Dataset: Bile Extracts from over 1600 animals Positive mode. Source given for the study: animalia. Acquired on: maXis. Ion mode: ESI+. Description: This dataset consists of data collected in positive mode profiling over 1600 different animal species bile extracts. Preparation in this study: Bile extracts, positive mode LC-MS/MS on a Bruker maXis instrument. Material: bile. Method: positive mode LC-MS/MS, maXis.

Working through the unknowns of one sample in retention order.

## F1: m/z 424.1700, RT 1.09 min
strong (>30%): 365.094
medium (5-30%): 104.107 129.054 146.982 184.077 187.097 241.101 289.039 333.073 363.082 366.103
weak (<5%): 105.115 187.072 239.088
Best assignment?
Losses from the precursor: C3H9N to 365.094. Low-mass fragments fit 104.107 C5H14NO+.

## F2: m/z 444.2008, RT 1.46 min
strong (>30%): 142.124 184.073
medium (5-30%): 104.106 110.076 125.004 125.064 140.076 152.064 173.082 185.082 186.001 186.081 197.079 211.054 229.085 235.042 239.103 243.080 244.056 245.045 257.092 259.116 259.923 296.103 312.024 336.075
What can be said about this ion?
Low-mass fragments fit 142.124 C8H16NO+, 104.106 C5H14NO+.

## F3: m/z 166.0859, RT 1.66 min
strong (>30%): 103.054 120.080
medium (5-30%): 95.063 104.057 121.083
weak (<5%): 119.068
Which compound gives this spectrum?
Losses from the precursor: CH2O2 to 120.080. Candidate ion formulas, none certain: C9H12NO2+, score 0.68. The first would be C9H11NO2 as [M+H]+. Assuming C9H12NO2+: fragment formulas: 120.080 C8H10N+, 103.054 C8H7+.

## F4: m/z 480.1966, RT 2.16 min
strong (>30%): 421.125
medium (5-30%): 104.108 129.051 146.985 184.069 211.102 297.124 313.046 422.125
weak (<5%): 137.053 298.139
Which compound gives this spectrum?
Losses from the precursor: C3H9N to 421.125. Low-mass fragments fit 104.108 C5H14NO+.

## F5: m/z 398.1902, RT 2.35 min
strong (>30%): 184.074
medium (5-30%): 104.108 [C5H14NO+] 124.999 [C2H6O4P+] 152.068 215.126 [C11H19O4+ loss of C5H14NO4P] 266.089
weak (<5%): 184.031 185.076
What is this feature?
Best ion formula, uncertain: C16H33NO8P+. (p = 0.70).
Structure candidates for C16H32NO8P [M+H]+, most likely first: CCCCCC(=O)OCC(COP(=O)([O-])OCC[N+](C)(C)C)OC(C)=O: 0.17 | CCCC(=O)OCC(COP(=O)([O-])OCC[N+](C)(C)C)OC(=O)CCC: 0.15 | CCCCCC(=O)OC(COC(C)=O)COP(=O)([O-])OCC[N+](C)(C)C: 0.05 | other: 0.63

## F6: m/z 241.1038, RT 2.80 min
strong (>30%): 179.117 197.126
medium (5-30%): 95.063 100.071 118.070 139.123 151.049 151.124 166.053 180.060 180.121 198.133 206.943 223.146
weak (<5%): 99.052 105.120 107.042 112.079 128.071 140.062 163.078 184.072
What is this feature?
Low-mass fragments fit 151.124 C9H15N2+.

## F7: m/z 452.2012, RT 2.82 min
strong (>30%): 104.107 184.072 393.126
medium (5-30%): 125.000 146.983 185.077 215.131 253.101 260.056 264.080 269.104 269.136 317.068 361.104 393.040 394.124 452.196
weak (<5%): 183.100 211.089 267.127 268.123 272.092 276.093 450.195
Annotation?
Losses from the precursor: C3H9N to 393.126. Low-mass fragments fit 104.107 C5H14NO+.

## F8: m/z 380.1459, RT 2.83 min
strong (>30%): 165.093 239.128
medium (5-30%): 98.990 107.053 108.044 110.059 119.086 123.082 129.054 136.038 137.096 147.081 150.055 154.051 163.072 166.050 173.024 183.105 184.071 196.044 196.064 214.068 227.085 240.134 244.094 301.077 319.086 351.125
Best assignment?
Losses from the precursor: C2H8NO4P to 239.128. Low-mass fragments fit 119.086 C9H11+.

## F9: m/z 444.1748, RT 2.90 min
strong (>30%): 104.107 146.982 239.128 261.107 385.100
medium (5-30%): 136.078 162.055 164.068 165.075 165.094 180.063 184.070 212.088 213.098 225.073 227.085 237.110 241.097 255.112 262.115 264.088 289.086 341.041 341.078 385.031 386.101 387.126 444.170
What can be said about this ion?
Losses from the precursor: C3H9N to 385.100, C8H13NO5 to 241.097. Low-mass fragments fit 104.107 C5H14NO+.

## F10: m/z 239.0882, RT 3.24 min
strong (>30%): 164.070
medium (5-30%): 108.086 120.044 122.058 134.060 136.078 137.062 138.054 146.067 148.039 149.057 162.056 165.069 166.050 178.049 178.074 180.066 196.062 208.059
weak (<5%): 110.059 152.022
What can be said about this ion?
No annotation.

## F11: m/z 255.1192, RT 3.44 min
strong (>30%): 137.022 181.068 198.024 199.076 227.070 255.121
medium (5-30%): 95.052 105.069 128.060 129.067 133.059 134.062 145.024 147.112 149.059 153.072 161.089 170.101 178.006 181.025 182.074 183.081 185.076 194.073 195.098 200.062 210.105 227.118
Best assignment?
Losses from the precursor: C2H4O2 to 195.098. Low-mass fragments fit 147.112 C6H15N2O2+.

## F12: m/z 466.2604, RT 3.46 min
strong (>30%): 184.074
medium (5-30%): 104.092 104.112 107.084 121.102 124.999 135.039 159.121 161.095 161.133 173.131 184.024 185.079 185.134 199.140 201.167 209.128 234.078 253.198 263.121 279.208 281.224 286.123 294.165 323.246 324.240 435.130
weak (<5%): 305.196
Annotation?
Low-mass fragments fit 161.133 C12H17+, 121.102 C9H13+.

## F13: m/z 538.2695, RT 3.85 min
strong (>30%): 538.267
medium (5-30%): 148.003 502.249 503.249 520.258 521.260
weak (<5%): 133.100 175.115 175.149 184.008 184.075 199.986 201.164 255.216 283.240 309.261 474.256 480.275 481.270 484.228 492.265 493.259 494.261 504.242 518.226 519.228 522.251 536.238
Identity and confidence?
Losses from the precursor: H2O to 520.258, 2 H2O to 502.249, CH2O2 to 492.265.

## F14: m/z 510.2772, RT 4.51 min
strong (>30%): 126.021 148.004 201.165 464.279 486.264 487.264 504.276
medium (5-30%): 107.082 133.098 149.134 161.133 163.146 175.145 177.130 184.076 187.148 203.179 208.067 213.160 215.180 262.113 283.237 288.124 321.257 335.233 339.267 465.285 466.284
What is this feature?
Low-mass fragments fit 161.133 C12H17+.

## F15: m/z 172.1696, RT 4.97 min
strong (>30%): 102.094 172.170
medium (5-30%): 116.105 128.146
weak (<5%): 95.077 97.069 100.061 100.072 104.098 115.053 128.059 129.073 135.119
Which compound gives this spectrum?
Best ion formula, uncertain: C10H22NO+.
